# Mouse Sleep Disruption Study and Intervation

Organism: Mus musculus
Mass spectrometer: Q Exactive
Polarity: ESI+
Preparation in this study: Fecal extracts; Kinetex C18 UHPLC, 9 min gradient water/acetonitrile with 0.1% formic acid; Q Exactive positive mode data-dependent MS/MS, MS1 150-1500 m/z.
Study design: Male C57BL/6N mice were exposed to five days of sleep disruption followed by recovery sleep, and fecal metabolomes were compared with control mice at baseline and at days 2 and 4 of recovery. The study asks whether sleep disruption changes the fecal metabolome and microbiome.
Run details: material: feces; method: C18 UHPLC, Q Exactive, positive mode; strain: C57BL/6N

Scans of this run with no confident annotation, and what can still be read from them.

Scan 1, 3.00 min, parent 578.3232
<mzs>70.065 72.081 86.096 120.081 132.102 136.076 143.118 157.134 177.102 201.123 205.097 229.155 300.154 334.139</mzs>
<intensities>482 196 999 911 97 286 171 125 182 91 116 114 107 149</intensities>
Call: By mass alone: 157.134 C8H17N2O+, 86.096 C5H12N+, 72.081 C4H10N+, 70.065 C4H8N+.

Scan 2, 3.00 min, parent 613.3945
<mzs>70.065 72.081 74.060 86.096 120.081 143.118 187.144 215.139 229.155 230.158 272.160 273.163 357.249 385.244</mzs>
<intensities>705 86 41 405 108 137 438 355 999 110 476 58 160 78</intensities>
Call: By mass alone: 86.096 C5H12N+, 72.081 C4H10N+, 70.065 C4H8N+.

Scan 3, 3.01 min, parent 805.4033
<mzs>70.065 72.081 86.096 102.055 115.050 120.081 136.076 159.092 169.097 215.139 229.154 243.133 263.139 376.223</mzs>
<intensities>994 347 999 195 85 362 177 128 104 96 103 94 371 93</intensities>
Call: By mass alone: 159.092 C10H11N2+, 115.050 C4H7N2O2+, 102.055 C4H8NO2+, 86.096 C5H12N+, 72.081 C4H10N+, 70.065 C4H8N+.

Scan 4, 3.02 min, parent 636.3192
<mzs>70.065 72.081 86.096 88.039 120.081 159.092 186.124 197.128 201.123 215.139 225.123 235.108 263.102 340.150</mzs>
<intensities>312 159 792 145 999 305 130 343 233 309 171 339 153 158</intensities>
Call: By mass alone: 159.092 C10H11N2+, 88.039 C3H6NO2+, 86.096 C5H12N+, 72.081 C4H10N+, 70.065 C4H8N+.

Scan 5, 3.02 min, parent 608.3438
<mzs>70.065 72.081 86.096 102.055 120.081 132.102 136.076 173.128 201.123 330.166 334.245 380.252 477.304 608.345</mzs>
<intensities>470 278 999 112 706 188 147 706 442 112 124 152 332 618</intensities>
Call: By mass alone: 102.055 C4H8NO2+, 86.096 C5H12N+, 72.081 C4H10N+, 70.065 C4H8N+.

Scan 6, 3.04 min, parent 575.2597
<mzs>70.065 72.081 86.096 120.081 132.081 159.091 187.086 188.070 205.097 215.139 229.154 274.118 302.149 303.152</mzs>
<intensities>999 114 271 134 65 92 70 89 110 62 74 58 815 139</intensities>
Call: Ion formula C30H35N6O6+; adduct and structure open. Likely class: Polypeptides. This scan alone may not settle the call. Confidence 0.96.
Assigned peaks: 70.065 = C4H8N+; 72.081 = C4H10N+; 86.096 = C5H12N+; 132.081 = C9H10N+; 159.091 = C10H11N2+; 187.086 = C11H11N2O+; 188.070 = C11H10NO2+; 205.097 = C11H13N2O2+; 215.139 = C10H19N2O3+; 229.154 = C11H21N2O3+; 274.118 = C14H16N3O3+; 302.149 = C16H20N3O3+

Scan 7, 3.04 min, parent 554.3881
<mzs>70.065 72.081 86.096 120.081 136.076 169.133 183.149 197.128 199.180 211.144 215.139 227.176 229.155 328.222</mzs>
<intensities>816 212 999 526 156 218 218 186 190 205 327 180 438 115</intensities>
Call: C28H52N5O6+; most likely C28H51N5O6 as [M+H]+. No structure assigned. Confidence 0.79.
Assigned peaks: 70.065 = C4H8N+; 72.081 = C4H10N+; 86.096 = C5H12N+; 169.133 = C9H17N2O+; 183.149 = C10H19N2O+; 197.128 = C10H17N2O2+; 199.180 = C11H23N2O+; 211.144 = C11H19N2O2+; 215.139 = C10H19N2O3+; 227.176 = C12H23N2O2+; 229.155 = C11H21N2O3+; 328.222 = C16H30N3O4+

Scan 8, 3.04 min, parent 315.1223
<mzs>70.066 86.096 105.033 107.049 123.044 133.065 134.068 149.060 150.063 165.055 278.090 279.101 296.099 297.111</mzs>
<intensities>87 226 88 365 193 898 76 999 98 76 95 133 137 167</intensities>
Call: Neutral losses: H2O to 297.111, 2 H2O to 279.101. By mass alone: 86.096 C5H12N+, 70.066 C4H8N+.

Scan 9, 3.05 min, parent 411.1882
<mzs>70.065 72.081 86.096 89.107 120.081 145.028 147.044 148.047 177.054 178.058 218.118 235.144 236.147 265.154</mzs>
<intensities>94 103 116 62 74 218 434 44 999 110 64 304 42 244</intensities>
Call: [M+H]+ of C23H26N2O5; best candidate, uncertain: COc1cc(C=CC(=O)NCCCCNC(=O)C=Cc2ccc(O)cc2)ccc1O. Likely class: Cinnamic acids and derivatives. Confidence 0.70.
Assigned peaks: 70.065 = C4H8N+; 72.081 = C4H10N+; 86.096 = C5H12N+; 89.107 = C4H13N2+; 145.028 = C9H5O2+; 147.044 = C9H7O2+; 177.054 = C10H9O3+; 218.118 = C13H16NO2+ (C10H11NO3 lost); 235.144 = C13H19N2O2+ (C10H8O3 lost); 265.154 = C14H21N2O3+ (C9H6O2 lost)
Chance of each structure for C23H26N2O5 [M+H]+: COc1cc(C=CC(=O)NCCCCNC(=O)C=Cc2ccc(O)cc2)ccc1O: 70%; Coumaroyl feruloylputrescine, COc1cc(C=CC(=O)N(CCCCN)C(=O)C=Cc2ccc(O)cc2)ccc1O: 4%; none of these: 26%

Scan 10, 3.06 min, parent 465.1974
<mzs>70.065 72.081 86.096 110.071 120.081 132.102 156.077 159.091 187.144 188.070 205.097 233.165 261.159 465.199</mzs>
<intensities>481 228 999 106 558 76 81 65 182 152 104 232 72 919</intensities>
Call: Ion formula probably C24H30N2NaO6+. This ion alone may not settle the call. Confidence 0.68.
Assigned peaks: 70.065 = C4H8N+; 72.081 = C4H10N+; 86.096 = C5H12N+; 132.102 = C6H14NO2+; 159.091 = C10H11N2+; 187.144 = C9H19N2O2+; 188.070 = C11H10NO2+; 205.097 = C11H13N2O2+; 233.165 = C14H21N2O+; 261.159 = C15H21N2O2+; 465.199 = C24H30N2NaO6+ precursor

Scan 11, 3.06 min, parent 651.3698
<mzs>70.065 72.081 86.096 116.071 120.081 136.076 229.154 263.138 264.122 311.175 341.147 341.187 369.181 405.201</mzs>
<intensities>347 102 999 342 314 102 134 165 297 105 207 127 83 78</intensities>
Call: Ion formula probably C29H52N6NaO9+. This ion alone may not settle the call. Confidence 0.67.
Assigned peaks: 70.065 = C4H8N+; 72.081 = C4H10N+; 86.096 = C5H12N+; 116.071 = C5H10NO2+; 229.154 = C11H21N2O3+; 263.138 = C14H19N2O3+

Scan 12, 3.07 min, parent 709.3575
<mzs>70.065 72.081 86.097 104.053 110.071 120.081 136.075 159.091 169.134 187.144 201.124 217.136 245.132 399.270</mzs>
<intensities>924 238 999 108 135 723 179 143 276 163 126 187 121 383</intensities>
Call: By mass alone: 159.091 C10H11N2+, 86.097 C5H12N+, 72.081 C4H10N+, 70.065 C4H8N+.

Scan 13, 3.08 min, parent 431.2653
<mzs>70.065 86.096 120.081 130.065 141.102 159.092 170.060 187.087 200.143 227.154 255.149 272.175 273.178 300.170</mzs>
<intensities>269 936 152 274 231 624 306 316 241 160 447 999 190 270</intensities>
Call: Tentatively CCC(C)C(NC(=O)C(N)Cc1c[nH]c2ccccc12)C(=O)NC(CC(C)C)C(=O)O or a related isomer (C23H34N4O4, [M+H]+). Confidence 0.53.
Assigned peaks: 70.065 = C4H8N+; 86.096 = C5H12N+; 130.065 = C9H8N+; 141.102 = C7H13N2O+; 159.092 = C10H11N2+; 170.060 = C11H8NO+; 187.087 = C11H11N2O+; 200.143 = C14H18N+; 227.154 = C15H19N2+; 255.149 = C16H19N2O+ (C7H16N2O3 lost); 272.175 = C16H22N3O+ (C7H13NO3 lost); 300.170 = C17H22N3O2+ (C6H13NO2 lost)
Chance of each structure for C23H34N4O4 [M+H]+: CCC(C)C(NC(=O)C(N)Cc1c[nH]c2ccccc12)C(=O)NC(CC(C)C)C(=O)O: 13%; CCC(C)C(NC(=O)C(CC(C)C)NC(=O)C(N)Cc1c[nH]c2ccccc12)C(=O)O: 11%; CCC(C)C(NC(=O)C(NC(=O)C(N)Cc1c[nH]c2ccccc12)C(C)CC)C(=O)O: 9%; CC(C)CC(NC(=O)C(CC(C)C)NC(=O)C(N)Cc1c[nH]c2ccccc12)C(=O)O: 9%; none of these: 58%

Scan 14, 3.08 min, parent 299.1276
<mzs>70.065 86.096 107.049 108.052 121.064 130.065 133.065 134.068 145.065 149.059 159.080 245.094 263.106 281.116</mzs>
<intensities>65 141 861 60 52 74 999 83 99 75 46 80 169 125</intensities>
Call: Neutral losses: H2O to 281.116, 2 H2O to 263.106. By mass alone: 130.065 C9H8N+, 86.096 C5H12N+, 70.065 C4H8N+.

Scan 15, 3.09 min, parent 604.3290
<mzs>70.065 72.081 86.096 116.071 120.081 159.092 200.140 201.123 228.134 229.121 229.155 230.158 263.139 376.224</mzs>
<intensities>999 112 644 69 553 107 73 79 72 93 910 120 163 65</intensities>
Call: Ion formula probably C30H46N5O8+. This scan alone may not settle the call. Confidence 0.66.
Assigned peaks: 70.065 = C4H8N+; 72.081 = C4H10N+; 86.096 = C5H12N+; 116.071 = C5H10NO2+; 159.092 = C10H11N2+; 200.140 = C9H18N3O2+; 201.123 = C9H17N2O3+; 228.134 = C10H18N3O3+; 229.155 = C11H21N2O3+; 263.139 = C14H19N2O3+; 376.224 = C20H30N3O4+

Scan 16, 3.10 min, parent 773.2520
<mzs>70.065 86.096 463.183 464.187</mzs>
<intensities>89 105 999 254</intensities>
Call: By mass alone: 86.096 C5H12N+, 70.065 C4H8N+.

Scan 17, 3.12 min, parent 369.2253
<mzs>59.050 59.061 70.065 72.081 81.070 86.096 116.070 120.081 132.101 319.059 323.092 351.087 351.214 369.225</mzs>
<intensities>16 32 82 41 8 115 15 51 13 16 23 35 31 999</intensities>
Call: Formula candidates: C16H29N6O4+ (81% of fragment height). Neutral losses: H2O to 351.214. By mass alone: 116.070 C5H10NO2+, 86.096 C5H12N+, 81.070 C6H9+, 72.081 C4H10N+, 70.065 C4H8N+, 59.061 C2H7N2+, 59.050 C3H7O+.

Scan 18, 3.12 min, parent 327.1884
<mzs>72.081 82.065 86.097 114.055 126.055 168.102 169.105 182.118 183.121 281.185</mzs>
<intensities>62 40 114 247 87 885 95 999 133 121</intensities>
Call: C16H27N2O5+; most likely C16H26N2O5 as [M+H]+. No structure assigned. Confidence 0.71.
Assigned peaks: 72.081 = C4H10N+; 82.065 = C5H8N+; 86.097 = C5H12N+; 114.055 = C5H8NO2+; 126.055 = C6H8NO2+; 168.102 = C9H14NO2+ (C7H13NO3 lost); 182.118 = C10H16NO2+ (C6H11NO3 lost); 281.185 = C15H25N2O3+ (CH2O2 lost)

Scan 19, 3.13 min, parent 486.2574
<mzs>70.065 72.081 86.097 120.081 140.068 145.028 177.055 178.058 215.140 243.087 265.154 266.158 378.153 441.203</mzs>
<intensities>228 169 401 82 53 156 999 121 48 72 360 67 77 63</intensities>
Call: By mass alone: 86.097 C5H12N+, 72.081 C4H10N+, 70.065 C4H8N+.

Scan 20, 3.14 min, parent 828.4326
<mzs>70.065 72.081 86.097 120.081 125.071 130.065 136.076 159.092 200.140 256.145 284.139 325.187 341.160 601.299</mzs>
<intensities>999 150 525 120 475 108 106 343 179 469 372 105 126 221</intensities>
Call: By mass alone: 159.092 C10H11N2+, 130.065 C9H8N+, 86.097 C5H12N+, 72.081 C4H10N+, 70.065 C4H8N+.

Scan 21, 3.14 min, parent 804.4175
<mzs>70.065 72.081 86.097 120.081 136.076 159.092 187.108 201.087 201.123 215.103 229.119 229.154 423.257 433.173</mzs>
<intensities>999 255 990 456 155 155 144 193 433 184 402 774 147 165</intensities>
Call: By mass alone: 159.092 C10H11N2+, 86.097 C5H12N+, 72.081 C4H10N+, 70.065 C4H8N+.

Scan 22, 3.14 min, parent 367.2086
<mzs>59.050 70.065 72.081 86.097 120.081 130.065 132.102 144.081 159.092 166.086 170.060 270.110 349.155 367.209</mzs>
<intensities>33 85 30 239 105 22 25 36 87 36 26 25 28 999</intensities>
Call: Formula candidates: C16H27N6O4+ (96% of fragment height). If right, neutral C16H26N6O4, [M+H]+. Under C16H27N6O4+: fragment formulas: 170.060 C11H8NO+, 166.086 C9H12NO2+, 159.092 C10H11N2+, 144.081 C10H10N+, 132.102 C6H14NO2+, 130.065 C9H8N+, 86.097 C5H12N+, 72.081 C4H10N+, 70.065 C4H8N+, 59.050 C3H7O+.

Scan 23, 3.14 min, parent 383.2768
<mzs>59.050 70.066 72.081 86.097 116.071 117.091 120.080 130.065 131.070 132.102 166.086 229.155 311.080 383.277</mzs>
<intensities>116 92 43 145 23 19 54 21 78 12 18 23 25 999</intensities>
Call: By mass alone: 131.070 C6H11O3+, 130.065 C9H8N+, 117.091 C6H13O2+, 116.071 C5H10NO2+, 86.097 C5H12N+, 72.081 C4H10N+, 70.066 C4H8N+, 59.050 C3H7O+.

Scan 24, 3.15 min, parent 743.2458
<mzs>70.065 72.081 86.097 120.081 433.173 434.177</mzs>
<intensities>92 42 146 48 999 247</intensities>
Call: Formula candidates: C27H43N4O20+ (97% of fragment height). If right, neutral C27H42N4O20, [M+H]+. Under C27H43N4O20+: fragments: 86.097 C5H12N+, 72.081 C4H10N+, 70.065 C4H8N+.

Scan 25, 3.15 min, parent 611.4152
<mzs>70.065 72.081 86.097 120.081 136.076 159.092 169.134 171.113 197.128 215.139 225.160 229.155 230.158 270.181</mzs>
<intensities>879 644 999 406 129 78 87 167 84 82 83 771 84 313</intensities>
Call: Ion formula probably C30H55N6O7+. This ion alone may not settle the call. Confidence 0.56.
Assigned peaks: 70.065 = C4H8N+; 72.081 = C4H10N+; 86.097 = C5H12N+; 159.092 = C10H11N2+; 169.134 = C9H17N2O+; 171.113 = C8H15N2O2+; 197.128 = C10H17N2O2+; 215.139 = C10H19N2O3+; 225.160 = C12H21N2O2+; 229.155 = C11H21N2O3+; 270.181 = C13H24N3O3+

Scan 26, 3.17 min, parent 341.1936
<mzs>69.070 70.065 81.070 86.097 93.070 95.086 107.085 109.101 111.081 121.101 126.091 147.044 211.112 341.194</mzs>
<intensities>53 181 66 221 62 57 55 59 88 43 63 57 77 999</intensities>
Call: By mass alone: 121.101 C9H13+, 111.081 C7H11O+, 109.101 C8H13+, 107.085 C8H11+, 95.086 C7H11+, 93.070 C7H9+, 86.097 C5H12N+, 81.070 C6H9+, 70.065 C4H8N+, 69.070 C5H9+.

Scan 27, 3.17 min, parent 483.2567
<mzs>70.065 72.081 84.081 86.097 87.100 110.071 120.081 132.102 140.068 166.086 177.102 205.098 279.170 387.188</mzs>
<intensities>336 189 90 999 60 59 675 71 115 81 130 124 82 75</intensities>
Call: Ion formula probably C26H35N4O5+. This ion alone may not settle the call. Confidence 0.53.
Assigned peaks: 70.065 = C4H8N+; 72.081 = C4H10N+; 84.081 = C5H10N+; 86.097 = C5H12N+; 110.071 = C5H8N3+; 132.102 = C6H14NO2+; 140.068 = C5H8N4O+•; 166.086 = C9H12NO2+; 177.102 = C10H13N2O+; 205.098 = C11H13N2O2+; 279.170 = C15H23N2O3+

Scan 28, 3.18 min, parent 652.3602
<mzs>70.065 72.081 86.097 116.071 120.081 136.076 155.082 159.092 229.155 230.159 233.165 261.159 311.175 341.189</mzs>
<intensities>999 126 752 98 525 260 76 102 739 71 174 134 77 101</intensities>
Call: By mass alone: 159.092 C10H11N2+, 116.071 C5H10NO2+, 86.097 C5H12N+, 72.081 C4H10N+, 70.065 C4H8N+.

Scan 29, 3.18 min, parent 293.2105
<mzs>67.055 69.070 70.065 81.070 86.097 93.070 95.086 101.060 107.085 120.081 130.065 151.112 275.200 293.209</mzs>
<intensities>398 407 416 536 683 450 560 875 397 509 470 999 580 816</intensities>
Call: Neutral losses: H2O to 275.200. By mass alone: 107.085 C8H11+, 101.060 C5H9O2+, 95.086 C7H11+, 93.070 C7H9+, 86.097 C5H12N+, 81.070 C6H9+, 70.065 C4H8N+, 69.070 C5H9+, 67.055 C5H7+.
